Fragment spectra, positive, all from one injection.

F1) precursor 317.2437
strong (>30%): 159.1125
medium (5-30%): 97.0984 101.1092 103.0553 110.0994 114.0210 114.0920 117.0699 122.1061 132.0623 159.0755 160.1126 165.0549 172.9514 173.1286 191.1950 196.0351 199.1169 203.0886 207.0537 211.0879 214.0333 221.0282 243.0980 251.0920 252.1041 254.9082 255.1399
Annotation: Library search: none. Formula candidates: C16H33N2O4+, score 0.10. Fragments with one fitting formula: 101.1092 C5H13N2+. Retention 2.4 min.

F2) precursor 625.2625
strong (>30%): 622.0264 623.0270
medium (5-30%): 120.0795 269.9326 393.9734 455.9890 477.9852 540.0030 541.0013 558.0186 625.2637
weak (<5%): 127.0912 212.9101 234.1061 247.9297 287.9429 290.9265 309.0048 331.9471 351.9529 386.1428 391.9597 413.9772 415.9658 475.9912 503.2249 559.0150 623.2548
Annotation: Best ion formula, uncertain: C36H37N2O8+. Much of the strong signal is not assigned to this ion. Retention 3.9 min.

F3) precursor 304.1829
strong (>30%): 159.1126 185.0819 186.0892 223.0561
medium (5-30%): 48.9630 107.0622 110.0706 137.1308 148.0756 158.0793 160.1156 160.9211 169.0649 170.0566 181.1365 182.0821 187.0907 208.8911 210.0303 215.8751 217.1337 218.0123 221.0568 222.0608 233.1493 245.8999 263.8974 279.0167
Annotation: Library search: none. Formula: undetermined. Retention 1.0 min.

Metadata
Species: Homo sapiens
MS platform: maXis
Study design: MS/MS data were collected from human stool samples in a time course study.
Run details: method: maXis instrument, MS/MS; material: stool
Project: Human Stool Study from Human Stool
Keywords: Human, Time Course, Stool
